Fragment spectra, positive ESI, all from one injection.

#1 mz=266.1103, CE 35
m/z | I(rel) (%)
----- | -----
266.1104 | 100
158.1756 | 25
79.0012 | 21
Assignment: The ion is C10H17N3NaO4+. Another ion of the same compound would help confirm this. Elutes at 4.1 min.

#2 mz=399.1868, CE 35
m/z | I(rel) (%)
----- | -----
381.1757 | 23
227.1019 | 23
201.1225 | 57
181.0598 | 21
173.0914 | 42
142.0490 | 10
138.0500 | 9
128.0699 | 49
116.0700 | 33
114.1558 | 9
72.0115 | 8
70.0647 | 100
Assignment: Main product ions: 227.1019 C10H15N2O4+, 201.1225 C9H17N2O3+, 173.0914 C7H13N2O3+, 128.0699 C6H10NO2+, 116.0700 C5H10NO2+, 70.0647 C4H8N+. Tentative composition C17H27N4O7+. Elutes at 4.0 min.

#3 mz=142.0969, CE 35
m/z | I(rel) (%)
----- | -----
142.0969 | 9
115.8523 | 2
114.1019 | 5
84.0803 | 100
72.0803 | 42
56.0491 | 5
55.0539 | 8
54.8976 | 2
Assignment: Fragments: 84.0803 C5H10N+, 72.0803 C4H10N+, 55.0539 C4H7+. C6H12N3O+; most likely C6H11N3O as [M+H]+. No structure assigned. The spectrum may be mixed. Elutes at 3.8 min.
Structure candidates for C6H11N3O [M+H]+, most likely first: 2-amino-4-propan-2-yl-1,4-dihydroimidazol-5-one, CC(C)C1N=C(N)NC1=O: 0.04; 2-amino-4-propyl-1,4-dihydroimidazol-5-one, CCCC1N=C(N)NC1=O: 0.03; 4-amino-5-ethyl-5-methyl-1H-imidazol-2-one, CCC1(C)NC(=O)N=C1N: 0.03; 2-amino-4-ethyl-4-methyl-1H-imidazol-5-one, CCC1(C)N=C(N)NC1=O: 0.03; not listed: 0.87

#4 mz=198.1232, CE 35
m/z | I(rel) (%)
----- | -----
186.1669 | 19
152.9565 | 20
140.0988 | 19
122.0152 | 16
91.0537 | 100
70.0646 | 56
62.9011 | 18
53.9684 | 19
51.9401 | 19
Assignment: Peaks explained: 91.0537 C7H7+, 70.0646 C4H8N+. Tentative composition C9H16N3O2+. Elutes at 4.1 min.

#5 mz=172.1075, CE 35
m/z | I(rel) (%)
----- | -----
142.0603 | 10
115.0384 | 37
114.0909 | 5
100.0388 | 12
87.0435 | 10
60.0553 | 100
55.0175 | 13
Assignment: Main product ions: 100.0388 C4H6NO2+, 55.0175 C3H3O+. C7H14N3O2+; most likely C7H13N3O2 as [M+H]+. No structure assigned. Elutes at 4.0 min.

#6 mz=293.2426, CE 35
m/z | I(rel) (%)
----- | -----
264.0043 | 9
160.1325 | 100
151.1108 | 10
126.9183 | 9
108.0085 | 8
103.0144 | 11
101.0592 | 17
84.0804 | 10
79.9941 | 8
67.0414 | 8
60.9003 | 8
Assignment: Assigned ions: 160.1325 C8H18NO2+, 151.1108 C10H15O+, 101.0592 C5H9O2+, 84.0804 C5H10N+. Likely Edetol, CC(O)CN(CCN(CC(C)O)CC(C)O)CC(C)O or a close isomer (C14H32N2O4, [M+H]+). Elutes at 4.0 min.
Structure candidates for C14H32N2O4 [M+H]+, most likely first: Edetol, CC(O)CN(CCN(CC(C)O)CC(C)O)CC(C)O: 0.29; OCCCN(CCCO)CCN(CCCO)CCCO: 0.10; not listed: 0.61

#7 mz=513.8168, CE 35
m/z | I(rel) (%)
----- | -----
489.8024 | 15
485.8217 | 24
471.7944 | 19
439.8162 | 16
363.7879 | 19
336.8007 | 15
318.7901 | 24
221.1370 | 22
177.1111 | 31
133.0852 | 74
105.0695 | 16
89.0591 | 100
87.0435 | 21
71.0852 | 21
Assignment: Reads as inorganic or metal-containing ion. The spectrum may be mixed. Elutes at 3.9 min.

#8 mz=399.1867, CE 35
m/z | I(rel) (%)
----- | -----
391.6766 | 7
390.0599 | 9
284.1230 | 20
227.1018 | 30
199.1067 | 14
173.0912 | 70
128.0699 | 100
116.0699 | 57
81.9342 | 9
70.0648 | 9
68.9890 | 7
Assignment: Assigned ions: 173.0912 C7H13N2O3+, 128.0699 C6H10NO2+, 116.0699 C5H10NO2+. C17H27N4O7+; most likely C17H26N4O7 as [M+H]+. No structure assigned. Likely class: Polypeptides. Elutes at 4.1 min.

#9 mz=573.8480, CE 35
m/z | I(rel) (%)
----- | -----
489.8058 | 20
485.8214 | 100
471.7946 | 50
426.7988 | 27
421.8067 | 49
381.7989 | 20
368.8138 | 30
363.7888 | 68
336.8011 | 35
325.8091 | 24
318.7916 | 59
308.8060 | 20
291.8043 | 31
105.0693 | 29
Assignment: Reads as inorganic or metal-containing ion. Elutes at 3.8 min.

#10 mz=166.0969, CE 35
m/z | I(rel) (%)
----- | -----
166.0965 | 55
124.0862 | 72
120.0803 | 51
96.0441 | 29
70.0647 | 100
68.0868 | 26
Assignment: Peaks explained: 124.0862 C6H10N3+, 96.0441 C5H6NO+, 70.0647 C4H8N+. C8H12N3O+; most likely C8H11N3O as [M+H]+. No structure assigned. Elutes at 3.9 min.

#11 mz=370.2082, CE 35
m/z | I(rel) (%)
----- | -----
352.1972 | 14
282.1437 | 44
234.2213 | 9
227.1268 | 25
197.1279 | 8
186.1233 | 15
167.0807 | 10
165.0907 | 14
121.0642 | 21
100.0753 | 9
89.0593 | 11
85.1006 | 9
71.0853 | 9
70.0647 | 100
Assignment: Neutral losses: H2O to 352.1972. Elutes at 3.8 min.

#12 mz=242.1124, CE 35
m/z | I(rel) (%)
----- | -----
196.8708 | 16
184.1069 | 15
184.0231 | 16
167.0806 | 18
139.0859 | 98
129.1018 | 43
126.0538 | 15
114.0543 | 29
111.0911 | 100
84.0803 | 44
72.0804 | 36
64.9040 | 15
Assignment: Fragments: 139.0859 C7H11N2O+, 129.1018 C6H13N2O+, 111.0911 C6H11N2+, 84.0803 C5H10N+. C10H16N3O4+; most likely C10H15N3O4 as [M+H]+. No structure assigned. Likely class: Carboxylic acids and derivatives. Elutes at 3.9 min.

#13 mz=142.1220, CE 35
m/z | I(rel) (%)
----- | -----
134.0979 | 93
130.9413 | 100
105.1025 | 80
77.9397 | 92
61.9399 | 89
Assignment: Tentative composition C8H16NO+. May be an in-source fragment. Some main peaks are unassigned, so the spectrum may be mixed. Elutes at 4.1 min.

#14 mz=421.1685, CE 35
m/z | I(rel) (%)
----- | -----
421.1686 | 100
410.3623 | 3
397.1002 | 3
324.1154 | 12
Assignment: C17H26N4NaO7+; most likely C17H26N4O7 as [M+Na]+. No structure assigned. Another ion of the same compound would help confirm this. Elutes at 4.0 min.

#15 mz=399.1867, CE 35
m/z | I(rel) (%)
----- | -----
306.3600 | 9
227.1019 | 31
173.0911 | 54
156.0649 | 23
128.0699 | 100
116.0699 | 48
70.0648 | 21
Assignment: Assigned ions: 227.1019 C10H15N2O4+, 173.0911 C7H13N2O3+, 156.0649 C7H10NO3+, 128.0699 C6H10NO2+, 116.0699 C5H10NO2+, 70.0648 C4H8N+. C17H27N4O7+; most likely C17H26N4O7 as [M+H]+. No structure assigned. Likely class: Polypeptides. Elutes at 4.1 min.

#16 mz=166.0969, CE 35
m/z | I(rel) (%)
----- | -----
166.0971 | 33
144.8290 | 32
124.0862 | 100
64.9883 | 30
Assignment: C8H12N3O+; most likely C8H11N3O as [M+H]+. No structure assigned. Elutes at 4.0 min.

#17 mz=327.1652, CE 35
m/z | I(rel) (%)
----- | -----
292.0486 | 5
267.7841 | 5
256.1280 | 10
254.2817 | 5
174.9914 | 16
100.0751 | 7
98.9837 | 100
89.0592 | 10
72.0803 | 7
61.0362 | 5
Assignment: Unassigned. Elutes at 4.0 min.

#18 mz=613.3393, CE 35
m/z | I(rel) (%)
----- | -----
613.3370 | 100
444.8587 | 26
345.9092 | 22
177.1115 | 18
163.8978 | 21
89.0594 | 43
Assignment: Tentative composition C26H54NaO14+. A better scan would help confirm this. Elutes at 4.0 min.

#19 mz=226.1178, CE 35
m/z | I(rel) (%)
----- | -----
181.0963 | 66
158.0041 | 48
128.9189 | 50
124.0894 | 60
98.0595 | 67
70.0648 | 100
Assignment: Fragments: 181.0963 C9H13N2O2+, 98.0595 C5H8NO+, 70.0648 C4H8N+. C10H16N3O3+; most likely C10H15N3O3 as [M+H]+. No structure assigned. The spectrum may be mixed. Elutes at 4.1 min.

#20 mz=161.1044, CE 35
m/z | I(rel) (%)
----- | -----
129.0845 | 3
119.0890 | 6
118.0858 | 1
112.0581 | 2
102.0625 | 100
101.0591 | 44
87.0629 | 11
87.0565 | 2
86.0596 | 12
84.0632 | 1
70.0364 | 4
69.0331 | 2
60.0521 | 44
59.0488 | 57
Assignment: Not annotated. The spectrum may be mixed. Elutes at 4.2 min.

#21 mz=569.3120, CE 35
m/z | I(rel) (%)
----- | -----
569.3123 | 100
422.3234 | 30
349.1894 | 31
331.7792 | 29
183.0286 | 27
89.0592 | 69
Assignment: Peaks explained: 183.0286 C8H7O5+, 89.0592 C4H9O2+. Tentatively dodecaethylene glycol, OCCOCCOCCOCCOCCOCCOCCOCCOCCOCCOCCOCCO (C24H50O13, [M+Na]+). Elutes at 4.0 min.
Structure candidates for C24H50O13 [M+Na]+, most likely first: dodecaethylene glycol, OCCOCCOCCOCCOCCOCCOCCOCCOCCOCCOCCOCCO: 0.68; not listed: 0.32

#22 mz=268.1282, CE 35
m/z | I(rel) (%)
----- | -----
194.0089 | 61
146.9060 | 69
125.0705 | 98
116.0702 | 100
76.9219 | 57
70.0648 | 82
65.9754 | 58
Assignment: Fragment formulas: 125.0705 C6H9N2O+, 116.0702 C5H10NO2+. Tentative composition C12H18N3O4+. Likely class: Carboxylic acids and derivatives. Elutes at 3.8 min.

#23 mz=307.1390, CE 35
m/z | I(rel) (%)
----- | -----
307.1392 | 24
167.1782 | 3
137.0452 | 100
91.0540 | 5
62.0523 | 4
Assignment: Fragments: 137.0452 C5H5N4O+, 91.0540 C7H7+. Tentative composition C14H19N4O4+. Elutes at 4.0 min.
Structure candidates for C14H18N4O4 [M+H]+, most likely first: CCCC(=O)C(O)C1CCC(n2cnc3c(=O)[nH]cnc32)O1: 0.14; not listed: 0.86

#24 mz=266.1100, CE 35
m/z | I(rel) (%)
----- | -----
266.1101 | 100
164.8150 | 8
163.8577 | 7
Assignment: The ion is C10H17N3NaO4+. Another ion of the same compound would help confirm this. Elutes at 3.9 min.

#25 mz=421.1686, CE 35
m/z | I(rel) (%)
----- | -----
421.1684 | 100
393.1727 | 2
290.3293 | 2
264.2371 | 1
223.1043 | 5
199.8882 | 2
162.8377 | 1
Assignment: Tentative composition C17H26N4NaO7+. Another ion of the same compound would help confirm this. Elutes at 3.9 min.

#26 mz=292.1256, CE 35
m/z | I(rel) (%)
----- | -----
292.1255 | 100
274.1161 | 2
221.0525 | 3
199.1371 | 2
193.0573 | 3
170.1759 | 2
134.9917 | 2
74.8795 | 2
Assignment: Main product ions: 221.0525 C8H10N2NaO4+, 193.0573 C7H10N2NaO3+. Tentative composition C12H19N3NaO4+. Elutes at 4.1 min.

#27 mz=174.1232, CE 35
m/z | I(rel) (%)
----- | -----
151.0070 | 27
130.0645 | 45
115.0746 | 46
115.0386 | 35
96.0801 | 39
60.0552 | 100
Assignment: Assigned ions: 115.0746 C6H11O2+, 96.0801 C6H10N+. C7H16N3O2+; most likely C7H15N3O2 as [M+H]+. No structure assigned. Elutes at 3.9 min.
Structure candidates for C7H15N3O2 [M+H]+, most likely first: 6-carbamimidamidohexanoic acid, N=C(N)NCCCCCC(=O)O: 0.08; NC(N)=NC(=O)CCCCCO (in silico): 0.05; not listed: 0.87

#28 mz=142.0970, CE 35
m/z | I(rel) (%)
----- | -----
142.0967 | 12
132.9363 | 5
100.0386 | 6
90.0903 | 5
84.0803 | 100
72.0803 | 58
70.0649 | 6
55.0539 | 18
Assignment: Fragment formulas: 84.0803 C5H10N+, 72.0803 C4H10N+. C6H12N3O+; most likely C6H11N3O as [M+H]+. No structure assigned. The spectrum may be mixed. Elutes at 3.9 min.
Structure candidates for C6H11N3O [M+H]+, most likely first: 2-amino-4-propan-2-yl-1,4-dihydroimidazol-5-one, CC(C)C1N=C(N)NC1=O: 0.04; 2-amino-4-propyl-1,4-dihydroimidazol-5-one, CCCC1N=C(N)NC1=O: 0.03; 4-amino-5-ethyl-5-methyl-1H-imidazol-2-one, CCC1(C)NC(=O)N=C1N: 0.03; 2-amino-4-ethyl-4-methyl-1H-imidazol-5-one, CCC1(C)N=C(N)NC1=O: 0.03; not listed: 0.87

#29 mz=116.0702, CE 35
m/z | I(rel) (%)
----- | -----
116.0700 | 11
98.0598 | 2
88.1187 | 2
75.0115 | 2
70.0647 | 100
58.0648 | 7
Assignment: Peaks explained: 70.0647 C4H8N+, 58.0648 C3H8N+. C5H10NO2+; most likely C5H9NO2 as [M+H]+. No structure assigned. Likely class: Carboxylic acids and derivatives. Elutes at 4.0 min.
Structure candidates for C5H9NO2 [M+H]+, most likely first: Proline, O=C(O)C1CCCN1: 0.30; not listed: 0.70

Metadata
Source: Homo sapiens
Acquired on: Obitrap ID-X Tribrid
Sample metadata: decomposition stage: Fresh; material: tibial bone; method: HILIC, positive ESI, metabolomics; clinical group: deceased body donor; time: 2-10 days (fresh, pre-placement)
Project: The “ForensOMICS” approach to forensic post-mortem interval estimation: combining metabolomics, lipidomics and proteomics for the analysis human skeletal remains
